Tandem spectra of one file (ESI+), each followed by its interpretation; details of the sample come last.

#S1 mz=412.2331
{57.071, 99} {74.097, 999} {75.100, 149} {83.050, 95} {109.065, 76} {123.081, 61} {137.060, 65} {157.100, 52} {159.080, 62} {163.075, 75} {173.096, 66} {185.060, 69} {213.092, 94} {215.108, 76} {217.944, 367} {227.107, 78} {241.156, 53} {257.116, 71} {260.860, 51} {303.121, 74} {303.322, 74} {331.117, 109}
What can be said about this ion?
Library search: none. No formula scored well. Fragments with one fitting formula: 173.096 C12H13O+, 137.060 C8H9O2+, 123.081 C8H11O+, 109.065 C7H9O+, 83.050 C5H7O+. Retention 232 s.

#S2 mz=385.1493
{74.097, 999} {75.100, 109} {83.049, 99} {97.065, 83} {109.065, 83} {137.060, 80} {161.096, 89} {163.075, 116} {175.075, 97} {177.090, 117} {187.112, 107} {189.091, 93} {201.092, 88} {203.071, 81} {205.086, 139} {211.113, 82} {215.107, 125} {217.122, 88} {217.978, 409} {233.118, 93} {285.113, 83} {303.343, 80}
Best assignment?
Ion formula C18H25O9+; adduct and structure open. A better scan would help confirm this. Much of the strong signal is not assigned to this ion. Retention 233 s.

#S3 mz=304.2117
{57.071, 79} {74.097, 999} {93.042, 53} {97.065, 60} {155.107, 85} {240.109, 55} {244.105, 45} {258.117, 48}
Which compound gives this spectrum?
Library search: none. Candidate ion formulas, none certain: C15H30NO5+ (65% of fragment height). The first would be C15H29NO5 as [M+H]+. Assuming C15H30NO5+: main product ions: 155.107 C9H15O2+, 97.065 C6H9O+, 74.097 C4H12N+, 57.071 C4H9+. Retention 236 s.

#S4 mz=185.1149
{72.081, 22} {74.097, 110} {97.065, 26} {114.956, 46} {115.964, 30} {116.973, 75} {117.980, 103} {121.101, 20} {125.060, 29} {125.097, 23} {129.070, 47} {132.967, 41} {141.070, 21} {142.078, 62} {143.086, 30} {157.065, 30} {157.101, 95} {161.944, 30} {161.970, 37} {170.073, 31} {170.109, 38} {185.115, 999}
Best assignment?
Likely inorganic or metal-containing ion. A better scan would help confirm this. Estimated probability 0.78. Retention 237 s.

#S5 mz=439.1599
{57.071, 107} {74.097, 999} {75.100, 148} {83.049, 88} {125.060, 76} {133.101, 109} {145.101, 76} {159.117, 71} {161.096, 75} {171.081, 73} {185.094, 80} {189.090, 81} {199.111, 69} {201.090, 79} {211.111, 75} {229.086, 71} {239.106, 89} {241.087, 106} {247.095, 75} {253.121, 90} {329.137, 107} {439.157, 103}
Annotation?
Ion formula probably C21H27O10+. A better scan would help confirm this. Much of the strong signal is not assigned to this ion. Retention 242 s.

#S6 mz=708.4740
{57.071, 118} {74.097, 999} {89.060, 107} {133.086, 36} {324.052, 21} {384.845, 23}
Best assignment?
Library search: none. No formula scored well. Fragments with one fitting formula: 89.060 C4H9O2+, 74.097 C4H12N+. Retention 243 s.

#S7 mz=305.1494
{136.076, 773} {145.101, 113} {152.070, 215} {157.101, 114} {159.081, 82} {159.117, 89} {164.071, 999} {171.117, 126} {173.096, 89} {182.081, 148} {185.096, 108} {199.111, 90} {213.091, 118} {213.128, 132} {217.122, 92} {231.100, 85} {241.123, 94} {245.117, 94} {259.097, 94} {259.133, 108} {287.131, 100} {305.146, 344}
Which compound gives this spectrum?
Ion formula probably C16H21N2O4+. This spectrum alone may not be enough to confirm it. Estimated probability 0.54. Retention 245 s.
Peak formulas, by exact mass: 136.076 = C8H10NO+ (loss of C8H11NO3); 145.101 = C11H13+ (loss of C5H8N2O4); 152.070 = C8H10NO2+ (loss of C8H11NO2); 157.101 = C12H13+ (loss of C4H8N2O4); 159.081 = C11H11O+ (loss of C5H10N2O3); 159.117 = C12H15+ (loss of C4H6N2O4); 164.071 = C9H10NO2+ (loss of C7H11NO2); 171.117 = C13H15+ (loss of C3H6N2O4); 173.096 = C12H13O+ (loss of C4H8N2O3); 182.081 = C9H12NO3+ (loss of C7H9NO); 185.096 = C13H13O+ (loss of C3H8N2O3); 199.111 = C14H15O+ (loss of C2H6N2O3); 213.091 = C14H13O2+ (loss of C2H8N2O2); 213.128 = C15H17O+ (loss of CH4N2O3); 217.122 = C14H17O2+ (loss of C2H4N2O2); 245.117 = C15H17O3+ (loss of CH4N2O); 259.097 = C15H15O4+ (loss of CH6N2)

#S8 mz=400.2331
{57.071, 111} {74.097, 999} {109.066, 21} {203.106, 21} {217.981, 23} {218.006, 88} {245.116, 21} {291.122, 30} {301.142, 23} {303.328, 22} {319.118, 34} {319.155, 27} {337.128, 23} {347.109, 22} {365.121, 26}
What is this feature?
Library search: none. Candidate ion formulas, none certain: C20H34NO7+ (35% of fragment height). Fragments with one fitting formula: 74.097 C4H12N+. Retention 245 s.

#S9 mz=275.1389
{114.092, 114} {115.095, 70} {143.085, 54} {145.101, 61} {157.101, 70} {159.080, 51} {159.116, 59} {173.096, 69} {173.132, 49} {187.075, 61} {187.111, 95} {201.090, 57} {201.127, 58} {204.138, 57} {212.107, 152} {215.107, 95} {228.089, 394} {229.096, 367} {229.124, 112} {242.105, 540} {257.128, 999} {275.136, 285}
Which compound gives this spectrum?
Likely formula C15H18N2O3 ([M+H]+, ion C15H19N2O3+). Estimated probability 0.86. Retention 246 s.
Peak formulas, by exact mass: 114.092 = C6H12NO+ (loss of C9H7NO2); 143.085 = C11H11+ (loss of C4H8N2O3); 145.101 = C11H13+ (loss of C4H6N2O3); 157.101 = C12H13+ (loss of C3H6N2O3); 159.080 = C11H11O+ (loss of C4H8N2O2); 159.116 = C12H15+ (loss of C3H4N2O3); 173.096 = C12H13O+ (loss of C3H6N2O2); 173.132 = C13H17+ (loss of C2H2N2O3); 187.075 = C12H11O2+ (loss of C3H8N2O); 201.127 = C14H17O+ (loss of CH2N2O2); 204.138 = C13H18NO+ (loss of C2HNO2); 212.107 = C14H14NO+ (loss of CH5NO2); 215.107 = C14H15O2+ (loss of CH4N2O); 228.089 = C13H12N2O2+•; 242.105 = C14H14N2O2+•; 257.128 = C15H17N2O2+ (loss of H2O)

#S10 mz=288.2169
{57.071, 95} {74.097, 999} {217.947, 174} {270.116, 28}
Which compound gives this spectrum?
Ion formula probably C15H30NO4+. Estimated probability 0.68. Retention 246 s.
Peak formulas, by exact mass: 57.071 = C4H9+; 74.097 = C4H12N+

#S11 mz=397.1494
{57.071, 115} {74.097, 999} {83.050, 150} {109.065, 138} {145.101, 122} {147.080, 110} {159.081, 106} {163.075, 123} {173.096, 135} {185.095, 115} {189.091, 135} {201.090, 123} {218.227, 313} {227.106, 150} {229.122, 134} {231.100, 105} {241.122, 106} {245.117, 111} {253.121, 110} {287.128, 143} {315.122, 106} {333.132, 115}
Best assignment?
Likely formula C19H24O9 ([M+H]+, ion C19H25O9+). Retention 247 s.

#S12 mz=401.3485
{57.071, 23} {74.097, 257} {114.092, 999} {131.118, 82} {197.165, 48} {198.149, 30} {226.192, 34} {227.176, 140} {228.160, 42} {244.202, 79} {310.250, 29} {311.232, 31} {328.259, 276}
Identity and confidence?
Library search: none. Candidate ion formulas, none certain: C21H45N4O3+ (88% of fragment height). Fragments with one fitting formula: 131.118 C6H15N2O+, 114.092 C6H12NO+, 74.097 C4H12N+. Retention 249 s.

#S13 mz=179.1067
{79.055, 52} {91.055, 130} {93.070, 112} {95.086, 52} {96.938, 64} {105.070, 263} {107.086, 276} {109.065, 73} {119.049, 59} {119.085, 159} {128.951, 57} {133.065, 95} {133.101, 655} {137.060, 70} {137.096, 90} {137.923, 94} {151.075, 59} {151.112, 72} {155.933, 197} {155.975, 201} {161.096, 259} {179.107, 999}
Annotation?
Likely formula C11H14O2 ([M+H]+, ion C11H15O2+). Estimated probability 0.75. Retention 250 s.
Peak formulas, by exact mass: 79.055 = C6H7+ (loss of C5H8O2); 91.055 = C7H7+ (loss of C4H8O2); 93.070 = C7H9+ (loss of C4H6O2); 95.086 = C7H11+ (loss of C4H4O2); 105.070 = C8H9+ (loss of C3H6O2); 107.086 = C8H11+ (loss of C3H4O2); 109.065 = C7H9O+ (loss of C4H6O); 119.049 = C8H7O+ (loss of C3H8O); 119.085 = C9H11+ (loss of C2H4O2); 133.065 = C9H9O+ (loss of C2H6O); 133.101 = C10H13+ (loss of CH2O2); 137.060 = C8H9O2+ (loss of C3H6); 137.096 = C9H13O+ (loss of C2H2O); 151.075 = C9H11O2+ (loss of C2H4); 151.112 = C10H15O+ (loss of CO); 161.096 = C11H13O+ (loss of H2O); 179.107 = precursor
Candidates, with the chance of each: Loliolide, CC1(C)CC(O)CC2(C)OC(=O)C=C12 as [M+H-H2O]+, p=0.19; 4a,7-dimethyl-6,8a-dihydro-5H-chromen-2-one, CC1=CC2OC(=O)C=CC2(C)CC1 as [M+H]+, p=0.04; none of these, p=0.77

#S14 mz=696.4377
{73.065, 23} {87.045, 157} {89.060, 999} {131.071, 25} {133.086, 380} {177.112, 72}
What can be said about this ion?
[M+NH4]+ of C30H62O16, probably HO-PEG15-OH, OCCOCCOCCOCCOCCOCCOCCOCCOCCOCCOCCOCCOCCOCCOCCO. Likely class: Organooxygen compounds. Estimated probability 0.89. Retention 251 s.
Peak formulas, by exact mass: 87.045 = C4H7O2+; 89.060 = C4H9O2+ (*CCOCCO); 133.086 = C6H13O3+ (*CCOCCOCCO); 177.112 = C8H17O4+ (*CCOCCOCCOCCO)
Candidates for C30H62O16 [M+NH4]+, with the chance of each: HO-PEG15-OH, OCCOCCOCCOCCOCCOCCOCCOCCOCCOCCOCCOCCOCCOCCOCCO, p=0.89; none of these, p=0.11

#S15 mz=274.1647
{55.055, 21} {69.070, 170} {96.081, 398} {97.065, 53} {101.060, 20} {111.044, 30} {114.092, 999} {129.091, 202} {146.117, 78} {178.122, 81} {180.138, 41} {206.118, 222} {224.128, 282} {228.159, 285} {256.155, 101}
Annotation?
[M+H]+ of C13H23NO5; best candidate, uncertain: 6-[(6-methoxy-6-oxohexyl)amino]-6-oxohexanoic acid, COC(=O)CCCCCNC(=O)CCCCC(=O)O. Likely class: Fatty Acyls. Estimated probability 0.67. Retention 252 s.
Peak formulas, by exact mass: 69.070 = C5H9+; 96.081 = C6H10N+ (loss of C7H14O5); 97.065 = C6H9O+ (loss of C7H15NO4); 114.092 = C6H12NO+ (loss of C7H12O4); 129.091 = C7H13O2+ (loss of C6H11NO3); 146.117 = C7H16NO2+ (loss of C6H8O3); 178.122 = C11H16NO+ (loss of C2H8O4); 180.138 = C11H18NO+ (loss of C2H6O4); 206.118 = C12H16NO2+ (loss of CH8O3); 224.128 = C12H18NO3+ (loss of CH6O2); 228.159 = C12H22NO3+ (loss of CH2O2); 256.155 = C13H22NO4+ (loss of H2O)
Candidates for C13H23NO5 [M+H]+, with the chance of each: 6-[(6-methoxy-6-oxohexyl)amino]-6-oxohexanoic acid, COC(=O)CCCCCNC(=O)CCCCC(=O)O, p=0.67; none of these, p=0.33

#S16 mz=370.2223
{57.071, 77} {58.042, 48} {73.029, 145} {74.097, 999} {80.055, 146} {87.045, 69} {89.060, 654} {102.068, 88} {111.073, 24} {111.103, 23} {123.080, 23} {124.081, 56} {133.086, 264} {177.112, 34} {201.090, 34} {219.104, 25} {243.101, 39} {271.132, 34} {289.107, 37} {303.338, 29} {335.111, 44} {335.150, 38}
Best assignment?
Ion formula probably C19H32NO6+. This spectrum alone may not be enough to confirm it. Estimated probability 0.71. Retention 257 s.
Peak formulas, by exact mass: 57.071 = C4H9+; 73.029 = C3H5O2+; 87.045 = C4H7O2+; 89.060 = C4H9O2+; 133.086 = C6H13O3+

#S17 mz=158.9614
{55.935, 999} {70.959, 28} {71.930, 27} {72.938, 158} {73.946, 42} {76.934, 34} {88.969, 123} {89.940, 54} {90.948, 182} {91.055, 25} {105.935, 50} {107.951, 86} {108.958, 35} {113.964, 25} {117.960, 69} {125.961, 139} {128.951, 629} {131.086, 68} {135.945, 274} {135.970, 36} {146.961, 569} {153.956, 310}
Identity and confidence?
Likely inorganic or metal-containing ion. Estimated probability 0.80. Retention 258 s.

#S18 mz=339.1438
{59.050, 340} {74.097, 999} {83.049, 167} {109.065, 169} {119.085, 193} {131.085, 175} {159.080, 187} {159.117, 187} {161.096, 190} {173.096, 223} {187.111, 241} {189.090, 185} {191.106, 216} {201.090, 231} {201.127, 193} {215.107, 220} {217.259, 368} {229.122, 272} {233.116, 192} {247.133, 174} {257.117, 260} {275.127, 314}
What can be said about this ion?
Likely formula C17H22O7 ([M+H]+, ion C17H23O7+). Estimated probability 0.92. Retention 259 s.
Peak formulas, by exact mass: 59.050 = C3H7O+; 83.049 = C5H7O+; 109.065 = C7H9O+; 119.085 = C9H11+; 131.085 = C10H11+; 159.080 = C11H11O+ (loss of C6H12O6); 159.117 = C12H15+ (loss of C5H8O7); 161.096 = C11H13O+ (loss of C6H10O6); 173.096 = C12H13O+ (loss of C5H10O6); 187.111 = C13H15O+ (loss of C4H8O6); 189.090 = C12H13O2+ (loss of C5H10O5); 191.106 = C12H15O2+ (loss of C5H8O5); 201.127 = C14H17O+ (loss of C3H6O6); 215.107 = C14H15O2+ (loss of C3H8O5); 247.133 = C15H19O3+ (loss of C2H4O4)

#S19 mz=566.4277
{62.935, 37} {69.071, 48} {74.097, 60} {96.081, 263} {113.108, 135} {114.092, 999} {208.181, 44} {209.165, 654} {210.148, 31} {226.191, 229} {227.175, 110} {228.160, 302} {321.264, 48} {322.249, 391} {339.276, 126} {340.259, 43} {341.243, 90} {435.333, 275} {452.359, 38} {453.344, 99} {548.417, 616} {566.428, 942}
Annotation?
[M+H]+ of C30H55N5O5; best candidate, uncertain: O=C1CCCCCNC(=O)CCCCCNC(=O)CCCCCNC(=O)CCCCCNC(=O)CCCCCN1. Estimated probability 0.58. Retention 259 s.
Peak formulas, by exact mass: 69.071 = C5H9+; 74.097 = C4H12N+; 96.081 = C6H10N+; 113.108 = C6H13N2+; 114.092 = C6H12NO+; 208.181 = C12H22N3+; 209.165 = C12H21N2O+; 226.191 = C12H24N3O+; 227.175 = C12H23N2O2+; 228.160 = C12H22NO3+; 321.264 = C17H37O5+; 322.249 = C18H32N3O2+; 339.276 = C18H35N4O2+; 453.344 = C24H45N4O4+ (loss of C6H11NO); 548.417 = C30H54N5O4+ (loss of H2O); 566.428 = precursor
Candidates for C30H55N5O5 [M+H]+, with the chance of each: O=C1CCCCCNC(=O)CCCCCNC(=O)CCCCCNC(=O)CCCCCNC(=O)CCCCCN1, p=0.58; none of these, p=0.42

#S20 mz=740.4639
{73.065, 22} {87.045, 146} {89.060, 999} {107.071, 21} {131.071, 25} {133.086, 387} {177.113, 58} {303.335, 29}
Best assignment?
[M+NH4]+ of C32H66O17, probably HO-PEG16-OH, OCCOCCOCCOCCOCCOCCOCCOCCOCCOCCOCCOCCOCCOCCOCCOCCO. Likely class: Organooxygen compounds. Estimated probability 0.84. Retention 259 s.
Peak formulas, by exact mass: 87.045 = C4H7O2+; 89.060 = C4H9O2+ (*CCOCCO); 133.086 = C6H13O3+ (*CCOCCOCCO); 177.113 = C8H17O4+ (*CCOCCOCCOCCO)
Candidates for C32H66O17 [M+NH4]+, with the chance of each: HO-PEG16-OH, OCCOCCOCCOCCOCCOCCOCCOCCOCCOCCOCCOCCOCCOCCOCCOCCO, p=0.84; none of these, p=0.16

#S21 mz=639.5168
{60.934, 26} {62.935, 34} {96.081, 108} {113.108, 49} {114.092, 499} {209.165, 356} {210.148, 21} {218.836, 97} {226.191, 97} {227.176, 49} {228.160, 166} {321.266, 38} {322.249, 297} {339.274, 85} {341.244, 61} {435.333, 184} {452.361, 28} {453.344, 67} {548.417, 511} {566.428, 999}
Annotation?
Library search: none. No formula scored well. Fragments with one fitting formula: 114.092 C6H12NO+, 96.081 C6H10N+. Retention 260 s.

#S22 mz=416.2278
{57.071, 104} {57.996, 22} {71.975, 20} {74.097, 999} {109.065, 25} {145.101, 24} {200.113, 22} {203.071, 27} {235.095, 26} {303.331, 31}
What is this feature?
Ion formula probably C20H34NO8+. Estimated probability 0.83. Retention 264 s.
Peak formulas, by exact mass: 57.071 = C4H9+; 74.097 = C4H12N+

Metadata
Source given for the study: environmental samples
Acquired on: Q Exactive
Study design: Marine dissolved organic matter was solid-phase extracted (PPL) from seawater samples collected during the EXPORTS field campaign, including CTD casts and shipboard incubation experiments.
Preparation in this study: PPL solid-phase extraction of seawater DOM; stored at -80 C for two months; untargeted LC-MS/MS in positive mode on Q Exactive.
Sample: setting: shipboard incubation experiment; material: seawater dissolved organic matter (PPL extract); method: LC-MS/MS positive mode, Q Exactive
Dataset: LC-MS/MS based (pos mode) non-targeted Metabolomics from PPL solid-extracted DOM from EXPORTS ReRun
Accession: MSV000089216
